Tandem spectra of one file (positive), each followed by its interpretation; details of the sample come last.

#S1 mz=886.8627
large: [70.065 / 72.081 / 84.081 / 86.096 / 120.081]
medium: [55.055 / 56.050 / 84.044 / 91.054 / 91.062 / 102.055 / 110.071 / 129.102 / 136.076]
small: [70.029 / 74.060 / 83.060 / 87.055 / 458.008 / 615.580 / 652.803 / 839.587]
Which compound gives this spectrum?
Fragments with one fitting formula: 136.076 C8H10NO+, 129.102 C6H13N2O+, 120.081 C8H10N+, 110.071 C5H8N3+, 102.055 C4H8NO2+, 91.054 C7H7+, 87.055 C3H7N2O+, 86.096 C5H12N+, 84.081 C5H10N+, 84.044 C4H6NO+, 83.060 C4H7N2+, 74.060 C3H8NO+, 72.081 C4H10N+, 70.065 C4H8N+, 70.029 C3H4NO+, 56.050 C3H6N+, 55.055 C4H7+. No formula scored well. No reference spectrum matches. Retention 313 s.

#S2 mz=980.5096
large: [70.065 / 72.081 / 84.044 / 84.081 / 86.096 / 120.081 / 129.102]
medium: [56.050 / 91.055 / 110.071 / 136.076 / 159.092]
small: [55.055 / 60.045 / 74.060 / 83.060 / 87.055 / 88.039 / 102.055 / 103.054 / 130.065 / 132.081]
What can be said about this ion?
Fragments with one fitting formula: 136.076 C8H10NO+, 132.081 C9H10N+, 130.065 C9H8N+, 129.102 C6H13N2O+, 120.081 C8H10N+, 110.071 C5H8N3+, 103.054 C8H7+, 102.055 C4H8NO2+, 91.055 C7H7+, 88.039 C3H6NO2+, 87.055 C3H7N2O+, 86.096 C5H12N+, 84.081 C5H10N+, 84.044 C4H6NO+, 83.060 C4H7N2+, 74.060 C3H8NO+, 72.081 C4H10N+, 70.065 C4H8N+, 60.045 C2H6NO+, 56.050 C3H6N+, 55.055 C4H7+. No formula scored well. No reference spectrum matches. Retention 321 s.

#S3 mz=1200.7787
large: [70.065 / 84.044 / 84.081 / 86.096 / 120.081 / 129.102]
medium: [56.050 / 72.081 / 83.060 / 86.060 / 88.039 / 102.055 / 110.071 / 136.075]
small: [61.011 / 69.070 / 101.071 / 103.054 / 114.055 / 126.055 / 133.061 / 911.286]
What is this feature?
Fragments with one fitting formula: 136.075 C8H10NO+, 129.102 C6H13N2O+, 126.055 C6H8NO2+, 120.081 C8H10N+, 114.055 C5H8NO2+, 110.071 C5H8N3+, 103.054 C8H7+, 102.055 C4H8NO2+, 101.071 C4H9N2O+, 88.039 C3H6NO2+, 86.096 C5H12N+, 86.060 C4H8NO+, 84.081 C5H10N+, 84.044 C4H6NO+, 83.060 C4H7N2+, 72.081 C4H10N+, 70.065 C4H8N+, 69.070 C5H9+, 56.050 C3H6N+. No formula scored well. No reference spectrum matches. Retention 325 s.

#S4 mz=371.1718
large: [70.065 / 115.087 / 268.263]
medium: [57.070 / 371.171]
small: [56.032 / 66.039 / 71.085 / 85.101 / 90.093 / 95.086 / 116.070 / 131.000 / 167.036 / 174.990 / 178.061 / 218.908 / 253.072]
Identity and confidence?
Fragments with one fitting formula: 116.070 C5H10NO2+, 115.087 C5H11N2O+, 95.086 C7H11+, 71.085 C5H11+, 70.065 C4H8N+, 57.070 C4H9+. No formula scored well. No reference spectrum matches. Retention 405 s.

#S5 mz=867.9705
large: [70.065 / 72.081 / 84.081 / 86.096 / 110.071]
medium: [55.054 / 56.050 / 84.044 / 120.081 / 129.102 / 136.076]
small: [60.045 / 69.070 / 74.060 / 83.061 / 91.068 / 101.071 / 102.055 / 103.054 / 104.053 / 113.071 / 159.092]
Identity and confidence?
Fragments with one fitting formula: 136.076 C8H10NO+, 129.102 C6H13N2O+, 120.081 C8H10N+, 113.071 C5H9N2O+, 110.071 C5H8N3+, 103.054 C8H7+, 102.055 C4H8NO2+, 101.071 C4H9N2O+, 86.096 C5H12N+, 84.081 C5H10N+, 84.044 C4H6NO+, 83.061 C4H7N2+, 74.060 C3H8NO+, 72.081 C4H10N+, 70.065 C4H8N+, 69.070 C5H9+, 56.050 C3H6N+, 55.054 C4H7+. No formula scored well. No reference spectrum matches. Retention 316 s.

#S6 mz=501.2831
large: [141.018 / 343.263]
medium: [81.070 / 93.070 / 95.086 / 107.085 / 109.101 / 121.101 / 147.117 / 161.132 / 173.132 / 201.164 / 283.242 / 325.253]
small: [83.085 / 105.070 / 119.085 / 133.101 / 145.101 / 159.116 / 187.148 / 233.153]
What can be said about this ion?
Tentative formulas, best first: C29H41O7+ (100% of fragment height). If C29H41O7+: peaks explained: 343.263 C23H35O2+, 325.253 C23H33O+, 283.242 C21H31+, 233.153 C15H21O2+, 201.164 C15H21+, 187.148 C14H19+, 173.132 C13H17+, 161.132 C12H17+, 159.116 C12H15+, 147.117 C11H15+, 145.101 C11H13+, 141.018 C6H5O4+, 133.101 C10H13+, 121.101 C9H13+, 119.085 C9H11+, 109.101 C8H13+, 107.085 C8H11+, 105.070 C8H9+, 95.086 C7H11+, 93.070 C7H9+, 83.085 C6H11+, 81.070 C6H9+. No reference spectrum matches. Retention 359 s.

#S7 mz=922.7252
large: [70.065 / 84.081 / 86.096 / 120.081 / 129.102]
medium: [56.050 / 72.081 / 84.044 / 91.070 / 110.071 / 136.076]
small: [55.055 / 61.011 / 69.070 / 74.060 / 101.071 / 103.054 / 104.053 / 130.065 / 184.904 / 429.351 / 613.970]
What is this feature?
Fragments with one fitting formula: 136.076 C8H10NO+, 130.065 C9H8N+, 129.102 C6H13N2O+, 120.081 C8H10N+, 110.071 C5H8N3+, 103.054 C8H7+, 101.071 C4H9N2O+, 86.096 C5H12N+, 84.081 C5H10N+, 84.044 C4H6NO+, 74.060 C3H8NO+, 72.081 C4H10N+, 70.065 C4H8N+, 69.070 C5H9+, 56.050 C3H6N+, 55.055 C4H7+. No formula scored well. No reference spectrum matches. Retention 322 s.

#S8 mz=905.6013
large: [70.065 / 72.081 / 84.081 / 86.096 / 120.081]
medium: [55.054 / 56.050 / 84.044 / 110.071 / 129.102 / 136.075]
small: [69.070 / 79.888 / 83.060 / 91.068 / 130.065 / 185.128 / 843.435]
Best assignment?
Fragments with one fitting formula: 136.075 C8H10NO+, 130.065 C9H8N+, 129.102 C6H13N2O+, 120.081 C8H10N+, 110.071 C5H8N3+, 86.096 C5H12N+, 84.081 C5H10N+, 84.044 C4H6NO+, 83.060 C4H7N2+, 72.081 C4H10N+, 70.065 C4H8N+, 69.070 C5H9+, 56.050 C3H6N+, 55.054 C4H7+. No formula scored well. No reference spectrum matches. Retention 338 s.

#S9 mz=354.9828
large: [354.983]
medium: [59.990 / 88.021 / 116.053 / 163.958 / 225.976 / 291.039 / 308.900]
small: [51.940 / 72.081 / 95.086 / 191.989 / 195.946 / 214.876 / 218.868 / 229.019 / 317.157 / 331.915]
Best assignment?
Fragments with one fitting formula: 95.086 C7H11+, 72.081 C4H10N+. No formula scored well. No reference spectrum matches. Retention 473 s.

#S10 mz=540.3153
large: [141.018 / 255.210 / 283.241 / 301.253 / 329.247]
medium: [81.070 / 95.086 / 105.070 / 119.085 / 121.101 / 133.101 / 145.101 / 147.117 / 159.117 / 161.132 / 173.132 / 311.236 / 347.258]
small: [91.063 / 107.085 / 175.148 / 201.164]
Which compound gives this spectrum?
C28H46NO9+; most likely C28H42O9 as [M+NH4]+. No structure assigned. (p = 0.84). Retention 319 s.
Peaks: 81.070 = C6H9+ | 95.086 = C7H11+ | 105.070 = C8H9+ | 107.085 = C8H11+ | 119.085 = C9H11+ | 121.101 = C9H13+ | 133.101 = C10H13+ | 141.018 = C6H5O4+ | 145.101 = C11H13+ | 147.117 = C11H15+ | 159.117 = C12H15+ | 161.132 = C12H17+ | 173.132 = C13H17+ | 175.148 = C13H19+ | 201.164 = C15H21+ | 255.210 = C19H27+ | 283.241 = C21H31+ | 301.253 = C21H33O+ | 311.236 = C22H31O+ | 329.247 = C22H33O2+ | 347.258 = C22H35O3+

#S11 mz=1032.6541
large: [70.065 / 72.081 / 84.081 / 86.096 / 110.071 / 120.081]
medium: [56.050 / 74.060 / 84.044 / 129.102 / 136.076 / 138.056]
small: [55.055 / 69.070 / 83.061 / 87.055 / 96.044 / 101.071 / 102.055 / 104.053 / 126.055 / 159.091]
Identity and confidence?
Fragments with one fitting formula: 159.091 C10H11N2+, 136.076 C8H10NO+, 129.102 C6H13N2O+, 126.055 C6H8NO2+, 120.081 C8H10N+, 110.071 C5H8N3+, 102.055 C4H8NO2+, 101.071 C4H9N2O+, 96.044 C5H6NO+, 87.055 C3H7N2O+, 86.096 C5H12N+, 84.081 C5H10N+, 84.044 C4H6NO+, 83.061 C4H7N2+, 74.060 C3H8NO+, 72.081 C4H10N+, 70.065 C4H8N+, 69.070 C5H9+, 56.050 C3H6N+, 55.055 C4H7+. No formula scored well. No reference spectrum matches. Retention 322 s.

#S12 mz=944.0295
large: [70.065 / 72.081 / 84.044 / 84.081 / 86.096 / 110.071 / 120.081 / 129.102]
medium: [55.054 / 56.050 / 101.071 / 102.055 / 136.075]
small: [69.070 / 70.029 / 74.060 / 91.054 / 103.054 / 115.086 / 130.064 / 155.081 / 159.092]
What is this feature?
Fragments with one fitting formula: 159.092 C10H11N2+, 155.081 C7H11N2O2+, 136.075 C8H10NO+, 129.102 C6H13N2O+, 120.081 C8H10N+, 115.086 C5H11N2O+, 110.071 C5H8N3+, 103.054 C8H7+, 102.055 C4H8NO2+, 101.071 C4H9N2O+, 91.054 C7H7+, 86.096 C5H12N+, 84.081 C5H10N+, 84.044 C4H6NO+, 74.060 C3H8NO+, 72.081 C4H10N+, 70.065 C4H8N+, 70.029 C3H4NO+, 69.070 C5H9+, 56.050 C3H6N+, 55.054 C4H7+. No formula scored well. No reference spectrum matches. Retention 319 s.

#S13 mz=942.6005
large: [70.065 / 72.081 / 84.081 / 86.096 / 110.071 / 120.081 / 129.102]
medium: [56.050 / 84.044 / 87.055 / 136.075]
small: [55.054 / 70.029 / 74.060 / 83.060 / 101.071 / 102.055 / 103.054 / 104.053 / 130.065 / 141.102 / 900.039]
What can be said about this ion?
Fragments with one fitting formula: 141.102 C7H13N2O+, 136.075 C8H10NO+, 130.065 C9H8N+, 129.102 C6H13N2O+, 120.081 C8H10N+, 110.071 C5H8N3+, 103.054 C8H7+, 102.055 C4H8NO2+, 101.071 C4H9N2O+, 87.055 C3H7N2O+, 86.096 C5H12N+, 84.081 C5H10N+, 84.044 C4H6NO+, 83.060 C4H7N2+, 74.060 C3H8NO+, 72.081 C4H10N+, 70.065 C4H8N+, 70.029 C3H4NO+, 56.050 C3H6N+, 55.054 C4H7+. No formula scored well. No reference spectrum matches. Retention 323 s.

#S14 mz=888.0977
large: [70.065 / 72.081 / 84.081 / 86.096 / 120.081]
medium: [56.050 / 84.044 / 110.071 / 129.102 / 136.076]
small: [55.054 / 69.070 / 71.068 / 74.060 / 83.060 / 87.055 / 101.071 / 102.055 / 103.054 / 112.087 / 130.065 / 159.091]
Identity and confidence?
Fragments with one fitting formula: 159.091 C10H11N2+, 136.076 C8H10NO+, 129.102 C6H13N2O+, 120.081 C8H10N+, 110.071 C5H8N3+, 103.054 C8H7+, 102.055 C4H8NO2+, 101.071 C4H9N2O+, 86.096 C5H12N+, 84.081 C5H10N+, 84.044 C4H6NO+, 83.060 C4H7N2+, 74.060 C3H8NO+, 72.081 C4H10N+, 70.065 C4H8N+, 56.050 C3H6N+, 55.054 C4H7+. No formula scored well. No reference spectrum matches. Retention 316 s.

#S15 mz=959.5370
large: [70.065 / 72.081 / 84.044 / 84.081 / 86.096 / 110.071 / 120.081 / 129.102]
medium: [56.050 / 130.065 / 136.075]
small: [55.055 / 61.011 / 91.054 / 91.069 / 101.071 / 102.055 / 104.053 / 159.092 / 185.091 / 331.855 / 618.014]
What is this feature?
Fragments with one fitting formula: 159.092 C10H11N2+, 136.075 C8H10NO+, 130.065 C9H8N+, 129.102 C6H13N2O+, 120.081 C8H10N+, 110.071 C5H8N3+, 102.055 C4H8NO2+, 101.071 C4H9N2O+, 91.054 C7H7+, 86.096 C5H12N+, 84.081 C5H10N+, 84.044 C4H6NO+, 72.081 C4H10N+, 70.065 C4H8N+, 56.050 C3H6N+, 55.055 C4H7+. No formula scored well. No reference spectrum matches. Retention 318 s.

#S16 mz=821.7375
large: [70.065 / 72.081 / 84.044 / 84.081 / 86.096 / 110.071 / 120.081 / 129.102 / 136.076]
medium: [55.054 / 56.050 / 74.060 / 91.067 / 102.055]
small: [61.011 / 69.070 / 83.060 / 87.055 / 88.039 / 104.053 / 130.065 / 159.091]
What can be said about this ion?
Fragments with one fitting formula: 159.091 C10H11N2+, 136.076 C8H10NO+, 130.065 C9H8N+, 129.102 C6H13N2O+, 120.081 C8H10N+, 110.071 C5H8N3+, 102.055 C4H8NO2+, 88.039 C3H6NO2+, 87.055 C3H7N2O+, 86.096 C5H12N+, 84.081 C5H10N+, 84.044 C4H6NO+, 83.060 C4H7N2+, 74.060 C3H8NO+, 72.081 C4H10N+, 70.065 C4H8N+, 69.070 C5H9+, 56.050 C3H6N+, 55.054 C4H7+. No formula scored well. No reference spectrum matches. Retention 315 s.

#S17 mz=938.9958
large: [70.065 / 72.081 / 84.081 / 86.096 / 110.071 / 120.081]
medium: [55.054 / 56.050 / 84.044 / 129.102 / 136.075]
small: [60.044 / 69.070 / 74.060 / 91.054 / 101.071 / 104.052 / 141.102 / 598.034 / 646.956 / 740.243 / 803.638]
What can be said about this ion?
Fragments with one fitting formula: 141.102 C7H13N2O+, 136.075 C8H10NO+, 129.102 C6H13N2O+, 120.081 C8H10N+, 110.071 C5H8N3+, 101.071 C4H9N2O+, 91.054 C7H7+, 86.096 C5H12N+, 84.081 C5H10N+, 84.044 C4H6NO+, 74.060 C3H8NO+, 72.081 C4H10N+, 70.065 C4H8N+, 69.070 C5H9+, 60.044 C2H6NO+, 56.050 C3H6N+, 55.054 C4H7+. No formula scored well. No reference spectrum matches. Retention 320 s.

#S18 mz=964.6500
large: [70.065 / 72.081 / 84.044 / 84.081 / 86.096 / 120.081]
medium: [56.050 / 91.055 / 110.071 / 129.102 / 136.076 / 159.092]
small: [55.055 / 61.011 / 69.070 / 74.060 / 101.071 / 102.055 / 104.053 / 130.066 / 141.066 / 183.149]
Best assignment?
Fragments with one fitting formula: 159.092 C10H11N2+, 141.066 C6H9N2O2+, 136.076 C8H10NO+, 129.102 C6H13N2O+, 120.081 C8H10N+, 110.071 C5H8N3+, 102.055 C4H8NO2+, 101.071 C4H9N2O+, 91.055 C7H7+, 86.096 C5H12N+, 84.081 C5H10N+, 84.044 C4H6NO+, 74.060 C3H8NO+, 72.081 C4H10N+, 70.065 C4H8N+, 69.070 C5H9+, 56.050 C3H6N+, 55.055 C4H7+. No formula scored well. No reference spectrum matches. Retention 324 s.

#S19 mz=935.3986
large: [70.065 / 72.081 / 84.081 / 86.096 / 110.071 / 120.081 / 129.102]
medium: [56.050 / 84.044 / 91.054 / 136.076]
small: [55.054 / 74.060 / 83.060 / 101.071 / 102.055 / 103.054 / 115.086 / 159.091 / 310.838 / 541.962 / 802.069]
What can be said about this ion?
Fragments with one fitting formula: 159.091 C10H11N2+, 136.076 C8H10NO+, 129.102 C6H13N2O+, 120.081 C8H10N+, 115.086 C5H11N2O+, 110.071 C5H8N3+, 103.054 C8H7+, 102.055 C4H8NO2+, 101.071 C4H9N2O+, 91.054 C7H7+, 86.096 C5H12N+, 84.081 C5H10N+, 84.044 C4H6NO+, 83.060 C4H7N2+, 74.060 C3H8NO+, 72.081 C4H10N+, 70.065 C4H8N+, 56.050 C3H6N+, 55.054 C4H7+. No formula scored well. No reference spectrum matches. Retention 324 s.

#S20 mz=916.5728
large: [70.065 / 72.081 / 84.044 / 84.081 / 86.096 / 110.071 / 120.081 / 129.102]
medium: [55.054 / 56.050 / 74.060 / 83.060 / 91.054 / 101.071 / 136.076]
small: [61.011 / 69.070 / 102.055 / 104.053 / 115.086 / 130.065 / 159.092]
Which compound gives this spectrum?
Fragments with one fitting formula: 159.092 C10H11N2+, 136.076 C8H10NO+, 130.065 C9H8N+, 129.102 C6H13N2O+, 120.081 C8H10N+, 115.086 C5H11N2O+, 110.071 C5H8N3+, 102.055 C4H8NO2+, 101.071 C4H9N2O+, 91.054 C7H7+, 86.096 C5H12N+, 84.081 C5H10N+, 84.044 C4H6NO+, 83.060 C4H7N2+, 74.060 C3H8NO+, 72.081 C4H10N+, 70.065 C4H8N+, 69.070 C5H9+, 56.050 C3H6N+, 55.054 C4H7+. No formula scored well. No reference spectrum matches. Retention 313 s.

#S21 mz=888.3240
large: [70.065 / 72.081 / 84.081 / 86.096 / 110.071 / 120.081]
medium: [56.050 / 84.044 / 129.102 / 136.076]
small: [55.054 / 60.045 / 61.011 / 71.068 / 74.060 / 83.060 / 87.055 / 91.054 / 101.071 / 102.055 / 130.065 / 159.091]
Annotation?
Fragments with one fitting formula: 136.076 C8H10NO+, 129.102 C6H13N2O+, 120.081 C8H10N+, 110.071 C5H8N3+, 102.055 C4H8NO2+, 101.071 C4H9N2O+, 91.054 C7H7+, 87.055 C3H7N2O+, 86.096 C5H12N+, 84.081 C5H10N+, 84.044 C4H6NO+, 83.060 C4H7N2+, 74.060 C3H8NO+, 72.081 C4H10N+, 70.065 C4H8N+, 60.045 C2H6NO+, 56.050 C3H6N+, 55.054 C4H7+. No formula scored well. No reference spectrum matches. Retention 318 s.

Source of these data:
Species: Mus musculus
Mass spectrometer: Q Exactive
Sample metadata: material: ileum; extract: 70% methanol
Title: BAAT knockout mouse metabolome
Keywords: Mouse, bile acid, BAAT
Repository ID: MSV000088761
